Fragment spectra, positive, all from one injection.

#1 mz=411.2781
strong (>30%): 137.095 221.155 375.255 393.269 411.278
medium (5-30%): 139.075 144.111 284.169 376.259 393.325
Neutral losses: 2 H2O to 375.255. Elutes at 219 s.

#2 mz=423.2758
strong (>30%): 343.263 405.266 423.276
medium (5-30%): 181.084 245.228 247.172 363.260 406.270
Candidate ion formulas, none certain: C25H35N4O2+ 0.44. Elutes at 233 s.

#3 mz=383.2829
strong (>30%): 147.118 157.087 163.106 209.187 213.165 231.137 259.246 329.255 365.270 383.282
Neutral losses: H2O to 365.270. Elutes at 234 s.

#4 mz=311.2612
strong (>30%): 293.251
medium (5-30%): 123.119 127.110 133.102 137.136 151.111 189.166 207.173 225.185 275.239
Neutral losses: 2 H2O to 275.239. Elutes at 240 s.

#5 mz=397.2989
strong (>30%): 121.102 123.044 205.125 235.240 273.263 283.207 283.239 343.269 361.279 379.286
Neutral losses: H2O to 379.286. Small ions: 121.102 C9H13+. Elutes at 242 s.

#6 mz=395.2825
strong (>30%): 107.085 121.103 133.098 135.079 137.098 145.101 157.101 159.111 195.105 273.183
Small ions: 157.101 C12H13+, 145.101 C11H13+, 107.085 C8H11+. Elutes at 244 s.

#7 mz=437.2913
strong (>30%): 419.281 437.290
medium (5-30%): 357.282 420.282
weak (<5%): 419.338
Neutral losses: H2O to 419.281. Candidate ion formulas, none certain: C26H37N4O2+ 0.13. Elutes at 245 s.

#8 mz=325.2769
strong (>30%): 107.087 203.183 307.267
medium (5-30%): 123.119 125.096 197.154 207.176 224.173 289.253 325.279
Best ion formula, uncertain: C20H37O3+. This scan alone may not settle the call. Elutes at 250 s.

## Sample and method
Species: Salinispora mooreana
Mass spectrometer: 6520 Quadrupole Time-of-Flight LC/MS
Setting: isolation site: Palau
Medium: A1 medium
Extract: ethyl acetate
Strain: CNS_237
Time: day 12
Study: Salinispora chemotyping project
